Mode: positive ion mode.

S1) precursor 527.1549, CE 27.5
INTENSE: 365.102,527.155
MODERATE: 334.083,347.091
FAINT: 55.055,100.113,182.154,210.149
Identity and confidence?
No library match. Formula: undetermined. Losses from the precursor: C6H10O5 to 365.102, C6H12O6 to 347.091. Fragments with one fitting formula: 100.113 C6H14N+.

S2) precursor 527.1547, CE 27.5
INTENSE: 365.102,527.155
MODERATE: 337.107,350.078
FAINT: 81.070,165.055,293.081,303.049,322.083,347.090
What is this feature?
Ion C27H27O11+, likely [M+H]+ of C27H26O11; structure open.
Annotated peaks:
  m/z 81.070 C6H9+
  m/z 165.055 C9H9O3+
  m/z 293.081 C18H13O4+
  m/z 303.049 C15H11O7+
  m/z 322.083 C19H14O5+•
  m/z 337.107 C20H17O5+ loss of C7H10O6
  m/z 347.090 C21H15O5+ loss of C6H12O6
  m/z 350.078 C20H14O6+•
  m/z 365.102 C21H17O6+ loss of C6H10O5
  m/z 527.155 precursor

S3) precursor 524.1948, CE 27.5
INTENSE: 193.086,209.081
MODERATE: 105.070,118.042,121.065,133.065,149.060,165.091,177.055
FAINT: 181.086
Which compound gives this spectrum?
Best ion formula, uncertain: C25H34NO9S+.
Annotated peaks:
  m/z 105.070 C8H9+
  m/z 118.042 C8H6O+•
  m/z 121.065 C8H9O+
  m/z 133.065 C9H9O+
  m/z 149.060 C9H9O2+
  m/z 165.091 C10H13O2+
  m/z 177.055 C10H9O3+
  m/z 181.086 C10H13O3+
  m/z 193.086 C11H13O3+
  m/z 209.081 C11H13O4+

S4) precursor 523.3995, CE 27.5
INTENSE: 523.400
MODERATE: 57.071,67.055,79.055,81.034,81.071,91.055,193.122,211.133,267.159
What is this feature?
Best ion formula, uncertain: C31H55O6+.
Annotated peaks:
  m/z 57.071 C4H9+
  m/z 67.055 C5H7+
  m/z 79.055 C6H7+
  m/z 81.034 C5H5O+
  m/z 81.071 C6H9+
  m/z 91.055 C7H7+
  m/z 193.122 C12H17O2+
  m/z 211.133 C12H19O3+
  m/z 267.159 C15H23O4+
  m/z 523.400 precursor

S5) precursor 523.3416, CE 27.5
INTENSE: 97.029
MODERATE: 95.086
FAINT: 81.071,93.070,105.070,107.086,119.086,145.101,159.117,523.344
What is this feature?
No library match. Candidate ion formulas, none certain: C33H47O5+ 0.78. Assuming C33H47O5+: peaks explained: 159.117 C12H15+, 145.101 C11H13+, 119.086 C9H11+, 107.086 C8H11+, 105.070 C8H9+, 97.029 C5H5O2+, 95.086 C7H11+, 93.070 C7H9+, 81.071 C6H9+.

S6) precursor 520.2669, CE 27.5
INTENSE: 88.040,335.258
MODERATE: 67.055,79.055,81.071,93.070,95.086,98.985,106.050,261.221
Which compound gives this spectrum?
Likely the lipid LPS 18:3 (C24H42NO9P, [M+H]+).
Annotated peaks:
  m/z 67.055 C5H7+
  m/z 79.055 C6H7+
  m/z 81.071 C6H9+
  m/z 88.040 C3H6NO2+
  m/z 93.070 C7H9+
  m/z 95.086 C7H11+
  m/z 98.985 H4O4P+
  m/z 106.050 C3H8NO3+
  m/z 261.221 C18H29O+
  m/z 335.258 C21H35O3+ loss of C3H8NO6P

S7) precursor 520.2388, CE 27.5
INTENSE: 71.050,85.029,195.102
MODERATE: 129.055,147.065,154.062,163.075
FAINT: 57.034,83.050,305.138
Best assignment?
Tentatively C=CCc1cc(OC)c(OC2OC(COC3OC(C)C(O)C(O)C3O)C(O)C(O)C2O)c(OC)c1 or a related isomer (C23H34O12, [M+NH4]+). Likely class: Organooxygen compounds.
Chance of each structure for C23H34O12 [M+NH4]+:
  C=CCc1cc(OC)c(OC2OC(COC3OC(C)C(O)C(O)C3O)C(O)C(O)C2O)c(OC)c1, p=0.38
  something else, p=0.62
Annotated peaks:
  m/z 57.034 C3H5O+
  m/z 71.050 C4H7O+
  m/z 83.050 C5H7O+
  m/z 85.029 C4H5O2+
  m/z 129.055 C6H9O3+
  m/z 147.065 C6H11O4+
  m/z 154.062 C8H10O3+•
  m/z 163.075 C10H11O2+
  m/z 195.102 C11H15O3+

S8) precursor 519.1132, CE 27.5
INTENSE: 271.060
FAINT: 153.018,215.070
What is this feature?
[M+H]+ of C24H22O13; probably O=C(O)CC(=O)OCC1OC(Oc2cc(O)c3c(=O)cc(-c4ccc(O)cc4)oc3c2)C(O)C(O)C1O or a near isomer.
Annotated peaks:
  m/z 153.018 C7H5O4+
  m/z 215.070 C13H11O3+
  m/z 271.060 C15H11O5+

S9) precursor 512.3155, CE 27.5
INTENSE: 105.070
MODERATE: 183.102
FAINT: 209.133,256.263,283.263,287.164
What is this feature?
Best ion formula, uncertain: C34H42NO3+.
Annotated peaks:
  m/z 105.070 C8H9+
  m/z 183.102 C10H15O3+
  m/z 209.133 C16H17+
  m/z 287.164 C18H23O3+

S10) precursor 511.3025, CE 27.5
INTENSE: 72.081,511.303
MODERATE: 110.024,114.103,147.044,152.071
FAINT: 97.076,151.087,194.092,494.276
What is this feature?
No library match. Formula: undetermined. Losses from the precursor: NH3 to 494.276. Fragments with one fitting formula: 152.071 C8H10NO2+, 151.087 C8H11N2O+, 114.103 C5H12N3+, 110.024 C5H4NO2+, 97.076 C5H9N2+.

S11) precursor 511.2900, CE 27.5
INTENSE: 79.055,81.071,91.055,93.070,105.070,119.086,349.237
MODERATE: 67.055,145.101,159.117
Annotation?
Best ion formula, uncertain: C27H43O9+.
Annotated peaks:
  m/z 67.055 C5H7+
  m/z 79.055 C6H7+
  m/z 81.071 C6H9+
  m/z 91.055 C7H7+
  m/z 93.070 C7H9+
  m/z 105.070 C8H9+
  m/z 119.086 C9H11+
  m/z 145.101 C11H13+
  m/z 159.117 C12H15+
  m/z 349.237 C21H33O4+ loss of C6H10O5

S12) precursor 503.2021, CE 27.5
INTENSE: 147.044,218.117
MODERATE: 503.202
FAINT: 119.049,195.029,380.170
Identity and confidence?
Best ion formula, uncertain: C25H31N2O9+.
Annotated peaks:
  m/z 119.049 C8H7O+
  m/z 147.044 C9H7O2+
  m/z 195.029 C9H7O5+
  m/z 218.117 C13H16NO2+
  m/z 380.170 C19H26NO7+ loss of C6H5NO2
  m/z 503.202 precursor

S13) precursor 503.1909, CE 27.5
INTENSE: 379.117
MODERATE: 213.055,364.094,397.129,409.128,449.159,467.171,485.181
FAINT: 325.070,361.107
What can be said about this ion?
Best ion formula, uncertain: C26H31O10+.
Annotated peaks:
  m/z 213.055 C13H9O3+
  m/z 325.070 C18H13O6+ loss of C8H18O4
  m/z 397.129 C22H21O7+ loss of C4H10O3
  m/z 409.128 C23H21O7+ loss of C3H10O3
  m/z 449.159 C26H25O7+ loss of 3 H2O
  m/z 467.171 C26H27O8+ loss of 2 H2O
  m/z 485.181 C26H29O9+ loss of H2O

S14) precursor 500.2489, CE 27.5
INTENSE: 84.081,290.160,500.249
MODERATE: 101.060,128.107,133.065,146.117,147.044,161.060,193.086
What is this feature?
Ion C24H38NO10+, likely [M+H]+ of C24H37NO10; structure open.
Chance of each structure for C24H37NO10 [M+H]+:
  COc1cc(C=CCO)cc(OC)c1OC1OC(COC(=O)CCCCN(C)C)C(O)C(O)C1O (in silico), p=0.15
  something else, p=0.85
Annotated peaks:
  m/z 84.081 C5H10N+
  m/z 101.060 C5H9O2+
  m/z 128.107 C7H14NO+
  m/z 133.065 C9H9O+
  m/z 146.117 C7H16NO2+
  m/z 147.044 C9H7O2+
  m/z 161.060 C10H9O2+
  m/z 193.086 C11H13O3+
  m/z 290.160 C13H24NO6+
  m/z 500.249 precursor

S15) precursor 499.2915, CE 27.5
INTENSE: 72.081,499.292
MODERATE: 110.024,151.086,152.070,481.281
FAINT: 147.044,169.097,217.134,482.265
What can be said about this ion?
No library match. Formula: undetermined. Losses from the precursor: H2O to 481.281. Fragments with one fitting formula: 169.097 C8H13N2O2+, 152.070 C8H10NO2+, 151.086 C8H11N2O+, 110.024 C5H4NO2+.

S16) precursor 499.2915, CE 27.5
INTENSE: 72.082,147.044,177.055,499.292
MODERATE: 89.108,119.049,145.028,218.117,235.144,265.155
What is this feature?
Best ion formula, uncertain: C27H39N4O5+.
Annotated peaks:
  m/z 72.082 C4H10N+
  m/z 89.108 C4H13N2+
  m/z 119.049 C8H7O+
  m/z 145.028 C9H5O2+
  m/z 147.044 C9H7O2+
  m/z 177.055 C10H9O3+
  m/z 218.117 C13H16NO2+
  m/z 235.144 C13H19N2O2+
  m/z 265.155 C14H21N2O3+
  m/z 499.292 precursor

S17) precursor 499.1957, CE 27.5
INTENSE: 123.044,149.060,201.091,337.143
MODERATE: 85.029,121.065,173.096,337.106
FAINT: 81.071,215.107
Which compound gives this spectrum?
Best ion formula, uncertain: C27H31O9+.
Annotated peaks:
  m/z 81.071 C6H9+
  m/z 85.029 C4H5O2+
  m/z 121.065 C8H9O+
  m/z 123.044 C7H7O2+
  m/z 149.060 C9H9O2+
  m/z 173.096 C12H13O+
  m/z 201.091 C13H13O2+
  m/z 215.107 C14H15O2+
  m/z 337.106 C20H17O5+ loss of C7H14O4
  m/z 337.143 C21H21O4+ loss of C6H10O5

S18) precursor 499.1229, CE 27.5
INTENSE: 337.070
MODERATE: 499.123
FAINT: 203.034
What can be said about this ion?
Ion C25H23O11+, likely [M+H]+ of C25H22O11; structure open.
Annotated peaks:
  m/z 203.034 C11H7O4+
  m/z 337.070 C19H13O6+ loss of C6H10O5
  m/z 499.123 precursor

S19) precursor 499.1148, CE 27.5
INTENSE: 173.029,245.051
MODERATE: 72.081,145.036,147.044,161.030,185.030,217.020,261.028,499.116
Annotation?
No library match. Formula: undetermined.

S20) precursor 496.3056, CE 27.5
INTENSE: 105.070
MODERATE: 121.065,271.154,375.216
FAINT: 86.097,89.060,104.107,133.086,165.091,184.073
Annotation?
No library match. Candidate ion formulas, none certain: C30H42NO5+ 0.86. Assuming C30H42NO5+: main product ions: 375.216 C22H31O5+, 271.154 C14H23O5+, 165.091 C10H13O2+, 121.065 C8H9O+, 105.070 C8H9+, 104.107 C5H14NO+, 86.097 C5H12N+.

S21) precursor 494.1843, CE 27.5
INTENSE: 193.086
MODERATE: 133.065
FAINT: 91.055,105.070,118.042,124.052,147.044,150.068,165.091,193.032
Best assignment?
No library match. Candidate ion formulas, none certain: C24H32NO8S+ 0.68. Assuming C24H32NO8S+: main product ions: 193.086 C11H13O3+, 193.032 C10H9O2S+, 165.091 C10H13O2+, 147.044 C9H7O2+, 133.065 C9H9O+, 105.070 C8H9+, 91.055 C7H7+.

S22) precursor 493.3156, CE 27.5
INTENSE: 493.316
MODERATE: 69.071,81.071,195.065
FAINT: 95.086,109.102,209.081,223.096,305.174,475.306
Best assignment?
Best ion formula, uncertain: C28H45O7+.
Annotated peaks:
  m/z 69.071 C5H9+
  m/z 81.071 C6H9+
  m/z 95.086 C7H11+
  m/z 109.102 C8H13+
  m/z 195.065 C10H11O4+
  m/z 209.081 C11H13O4+
  m/z 223.096 C12H15O4+
  m/z 305.174 C18H25O4+ loss of C10H20O3
  m/z 475.306 C28H43O6+ loss of H2O
  m/z 493.316 precursor

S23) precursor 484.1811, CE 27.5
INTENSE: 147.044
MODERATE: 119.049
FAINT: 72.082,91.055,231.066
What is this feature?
Best ion formula, uncertain: C22H30NO11+.
Annotated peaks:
  m/z 72.082 C4H10N+
  m/z 91.055 C7H7+
  m/z 119.049 C8H7O+
  m/z 147.044 C9H7O2+
  m/z 231.066 C13H11O4+

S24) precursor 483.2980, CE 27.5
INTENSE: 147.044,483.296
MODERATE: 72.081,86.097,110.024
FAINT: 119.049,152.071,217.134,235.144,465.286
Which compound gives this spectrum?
Ion C27H39N4O4+, likely [M+H]+ of C27H38N4O4; structure open.
Annotated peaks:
  m/z 72.081 C4H10N+
  m/z 86.097 C5H12N+
  m/z 110.024 C5H4NO2+
  m/z 119.049 C8H7O+
  m/z 147.044 C9H7O2+
  m/z 152.071 C8H10NO2+
  m/z 217.134 C13H17N2O+
  m/z 235.144 C13H19N2O2+
  m/z 465.286 C27H37N4O3+ loss of H2O
  m/z 483.296 precursor

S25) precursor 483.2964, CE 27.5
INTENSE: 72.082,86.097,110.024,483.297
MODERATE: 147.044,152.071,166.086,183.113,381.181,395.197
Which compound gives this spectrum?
Ion C27H39N4O4+, likely [M+H]+ of C27H38N4O4; structure open.
Annotated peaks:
  m/z 72.082 C4H10N+
  m/z 86.097 C5H12N+
  m/z 110.024 C5H4NO2+
  m/z 147.044 C9H7O2+
  m/z 152.071 C8H10NO2+
  m/z 166.086 C9H12NO2+
  m/z 183.113 C9H15N2O2+
  m/z 381.181 C22H25N2O4+ loss of C5H14N2
  m/z 395.197 C23H27N2O4+ loss of C4H12N2
  m/z 483.297 precursor

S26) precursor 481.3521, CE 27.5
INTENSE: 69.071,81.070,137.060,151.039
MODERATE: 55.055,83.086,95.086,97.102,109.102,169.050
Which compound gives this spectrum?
Ion C28H49O6+, likely [M+H]+ of C28H48O6; structure open.
Annotated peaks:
  m/z 55.055 C4H7+
  m/z 69.071 C5H9+
  m/z 81.070 C6H9+
  m/z 83.086 C6H11+
  m/z 95.086 C7H11+
  m/z 97.102 C7H13+
  m/z 109.102 C8H13+
  m/z 137.060 C8H9O2+
  m/z 151.039 C8H7O3+
  m/z 169.050 C8H9O4+

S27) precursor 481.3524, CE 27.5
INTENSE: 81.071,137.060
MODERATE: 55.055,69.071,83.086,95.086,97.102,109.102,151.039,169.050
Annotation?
Ion C28H49O6+, likely [M+H]+ of C28H48O6; structure open.
Annotated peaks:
  m/z 55.055 C4H7+
  m/z 69.071 C5H9+
  m/z 81.071 C6H9+
  m/z 83.086 C6H11+
  m/z 95.086 C7H11+
  m/z 97.102 C7H13+
  m/z 109.102 C8H13+
  m/z 137.060 C8H9O2+
  m/z 151.039 C8H7O3+
  m/z 169.050 C8H9O4+

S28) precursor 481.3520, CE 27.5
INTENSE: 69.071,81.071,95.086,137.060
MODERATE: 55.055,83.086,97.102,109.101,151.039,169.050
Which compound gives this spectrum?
Ion C28H49O6+, likely [M+H]+ of C28H48O6; structure open.
Annotated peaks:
  m/z 55.055 C4H7+
  m/z 69.071 C5H9+
  m/z 81.071 C6H9+
  m/z 83.086 C6H11+
  m/z 95.086 C7H11+
  m/z 97.102 C7H13+
  m/z 109.101 C8H13+
  m/z 137.060 C8H9O2+
  m/z 151.039 C8H7O3+
  m/z 169.050 C8H9O4+

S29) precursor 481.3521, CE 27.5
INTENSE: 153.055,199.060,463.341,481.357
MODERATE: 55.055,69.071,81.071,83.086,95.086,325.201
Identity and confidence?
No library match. Formula: undetermined. Losses from the precursor: H2O to 463.341. Fragments with one fitting formula: 153.055 C8H9O3+, 95.086 C7H11+, 83.086 C6H11+, 81.071 C6H9+.

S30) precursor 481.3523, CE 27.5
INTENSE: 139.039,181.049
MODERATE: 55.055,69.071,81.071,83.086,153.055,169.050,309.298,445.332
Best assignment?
Ion C28H49O6+, likely [M+H]+ of C28H48O6; structure open.
Annotated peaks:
  m/z 55.055 C4H7+
  m/z 69.071 C5H9+
  m/z 81.071 C6H9+
  m/z 83.086 C6H11+
  m/z 139.039 C7H7O3+
  m/z 153.055 C8H9O3+
  m/z 169.050 C8H9O4+
  m/z 181.049 C9H9O4+
  m/z 445.332 C28H45O4+ loss of 2 H2O

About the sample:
Species named by the depositors: Ormosia hosiei
MS platform: Q Exactive
Data set: Reference metabolome of Ormosia hosiei, several tissues, redundant spectra removed
